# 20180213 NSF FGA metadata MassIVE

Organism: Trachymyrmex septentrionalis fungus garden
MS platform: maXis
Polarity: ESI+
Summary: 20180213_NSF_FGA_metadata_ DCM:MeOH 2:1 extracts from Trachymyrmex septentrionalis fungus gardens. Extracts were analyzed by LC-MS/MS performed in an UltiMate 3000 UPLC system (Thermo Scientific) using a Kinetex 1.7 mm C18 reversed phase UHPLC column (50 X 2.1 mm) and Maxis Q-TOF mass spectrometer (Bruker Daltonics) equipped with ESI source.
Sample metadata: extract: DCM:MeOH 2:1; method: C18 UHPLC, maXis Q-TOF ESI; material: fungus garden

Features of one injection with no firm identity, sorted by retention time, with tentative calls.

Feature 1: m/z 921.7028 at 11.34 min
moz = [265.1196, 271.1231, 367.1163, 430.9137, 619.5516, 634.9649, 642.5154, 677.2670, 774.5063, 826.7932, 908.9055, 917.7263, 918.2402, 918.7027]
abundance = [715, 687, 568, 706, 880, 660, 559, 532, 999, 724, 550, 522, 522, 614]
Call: Ion formula probably C53H98N2O8P+.

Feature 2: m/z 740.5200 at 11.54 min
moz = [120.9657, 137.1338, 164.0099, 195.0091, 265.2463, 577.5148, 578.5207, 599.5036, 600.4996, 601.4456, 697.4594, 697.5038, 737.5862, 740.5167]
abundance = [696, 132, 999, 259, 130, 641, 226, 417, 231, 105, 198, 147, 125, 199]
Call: Precursor loses C2H8NO4P to 599.5036. C39H76NNaO8P+; most likely C39H76NO8P as [M+Na]+. No structure assigned. Likely class: Glycerophospholipids. Estimated probability 0.75.

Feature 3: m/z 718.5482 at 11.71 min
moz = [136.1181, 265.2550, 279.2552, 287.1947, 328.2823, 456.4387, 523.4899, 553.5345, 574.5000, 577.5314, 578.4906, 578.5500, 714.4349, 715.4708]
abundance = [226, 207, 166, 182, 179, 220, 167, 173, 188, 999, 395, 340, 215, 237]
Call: Precursor loses C2H8NO4P to 577.5314.

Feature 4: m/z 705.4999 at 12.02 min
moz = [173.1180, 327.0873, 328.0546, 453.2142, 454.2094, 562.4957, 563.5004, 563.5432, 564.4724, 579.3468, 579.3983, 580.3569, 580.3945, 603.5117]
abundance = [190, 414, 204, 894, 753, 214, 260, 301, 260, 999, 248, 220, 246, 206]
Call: Not annotated.

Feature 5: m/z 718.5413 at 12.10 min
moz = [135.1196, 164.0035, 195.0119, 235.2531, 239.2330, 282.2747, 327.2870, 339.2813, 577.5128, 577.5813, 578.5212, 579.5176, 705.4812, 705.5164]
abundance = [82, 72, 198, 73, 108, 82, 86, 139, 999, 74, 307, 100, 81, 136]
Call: Ion formula probably C39H77NO8P+. Likely class: Glycerophospholipids. Estimated probability 0.89.

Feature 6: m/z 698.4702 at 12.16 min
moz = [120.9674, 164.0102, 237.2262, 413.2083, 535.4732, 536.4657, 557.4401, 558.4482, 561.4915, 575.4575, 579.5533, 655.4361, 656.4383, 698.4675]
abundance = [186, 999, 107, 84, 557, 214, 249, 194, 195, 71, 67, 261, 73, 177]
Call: A weak lead: PE 31:1, C36H70NO8P, [M+Na]+. Estimated probability 0.70.

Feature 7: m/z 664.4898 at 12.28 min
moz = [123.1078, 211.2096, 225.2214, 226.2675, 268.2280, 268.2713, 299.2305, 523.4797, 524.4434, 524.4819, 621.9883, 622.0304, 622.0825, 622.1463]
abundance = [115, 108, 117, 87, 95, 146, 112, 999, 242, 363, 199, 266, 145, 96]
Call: Ion formula probably C35H71NO8P+.

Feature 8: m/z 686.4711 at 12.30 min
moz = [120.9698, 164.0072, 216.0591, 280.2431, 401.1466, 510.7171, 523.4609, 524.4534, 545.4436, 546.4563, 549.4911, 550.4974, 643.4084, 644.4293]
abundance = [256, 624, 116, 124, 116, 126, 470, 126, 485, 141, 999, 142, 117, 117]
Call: Probably PE 30:0, C35H70NO8P, as [M+Na]+. Estimated probability 0.75.

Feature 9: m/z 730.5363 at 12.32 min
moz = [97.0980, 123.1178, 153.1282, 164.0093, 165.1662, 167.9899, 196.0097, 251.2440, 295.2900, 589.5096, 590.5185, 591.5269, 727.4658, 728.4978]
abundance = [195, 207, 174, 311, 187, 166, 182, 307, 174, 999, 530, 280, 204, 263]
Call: Ion formula probably C40H77NO8P+.

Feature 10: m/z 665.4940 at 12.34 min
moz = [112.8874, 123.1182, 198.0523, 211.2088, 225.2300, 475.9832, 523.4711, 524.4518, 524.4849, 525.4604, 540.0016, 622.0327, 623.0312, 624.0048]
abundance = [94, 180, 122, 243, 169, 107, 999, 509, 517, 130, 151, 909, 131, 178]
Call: Ion formula probably C35H71NO8P+. The selected precursor is its M+1 isotope peak.
